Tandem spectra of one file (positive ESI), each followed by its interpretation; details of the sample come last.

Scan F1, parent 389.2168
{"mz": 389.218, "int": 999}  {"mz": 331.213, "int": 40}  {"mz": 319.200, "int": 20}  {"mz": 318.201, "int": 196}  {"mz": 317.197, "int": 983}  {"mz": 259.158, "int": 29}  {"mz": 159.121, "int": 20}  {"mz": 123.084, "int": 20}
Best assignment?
C17H34NaO8+; most likely C17H34O8 as [M+Na]+. No structure assigned. This scan alone may not settle the call. Retention 4.2 min.
Structure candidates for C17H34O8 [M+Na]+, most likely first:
  CCCCOCCOCCOCCOCCOCCOCCC(=O)O: 0.23
  something else: 0.77

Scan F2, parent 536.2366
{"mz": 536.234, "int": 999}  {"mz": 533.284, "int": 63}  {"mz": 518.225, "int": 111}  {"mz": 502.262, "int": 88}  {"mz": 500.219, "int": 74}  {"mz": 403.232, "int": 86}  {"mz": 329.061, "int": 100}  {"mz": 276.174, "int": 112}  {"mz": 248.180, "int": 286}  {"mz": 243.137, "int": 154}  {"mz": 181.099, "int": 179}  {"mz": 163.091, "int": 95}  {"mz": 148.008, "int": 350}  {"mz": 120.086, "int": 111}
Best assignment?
Precursor loses H2O to 518.225, 2 H2O to 500.219. Retention 4.3 min.

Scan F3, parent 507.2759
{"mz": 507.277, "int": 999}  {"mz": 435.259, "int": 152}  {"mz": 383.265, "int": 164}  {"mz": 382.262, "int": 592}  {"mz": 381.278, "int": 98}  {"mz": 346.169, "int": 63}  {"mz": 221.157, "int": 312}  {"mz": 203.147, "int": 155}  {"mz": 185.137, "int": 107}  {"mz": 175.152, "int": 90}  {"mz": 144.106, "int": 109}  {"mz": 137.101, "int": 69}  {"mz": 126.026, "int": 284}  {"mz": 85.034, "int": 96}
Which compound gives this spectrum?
Ion formula probably C23H43N2O8S+. Retention 4.2 min.
Peak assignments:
  185.137 C11H21S+
  203.147 C11H23OS+
  221.157 C11H25O2S+
  346.169 C16H28NO5S+ loss of C7H15NO3
  435.259 C20H39N2O6S+ loss of C3H4O2
  507.277 C23H43N2O8S+ (precursor)

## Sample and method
Sample origin: Mus musculus
Acquired on: impact
Study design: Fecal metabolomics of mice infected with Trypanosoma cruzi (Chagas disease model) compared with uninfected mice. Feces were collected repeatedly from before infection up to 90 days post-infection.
Treatment: Trypanosoma cruzi infection (CL+Luc)
Time: day 14 post-infection
Method: LC-MS C18 positive ESI, maXis Impact
Health: Chagas disease (infected)
Extract: 50% methanol
Infection phase: post
Material: feces
Latitude and longitude as deposited: 32.84 N, 117.26 W
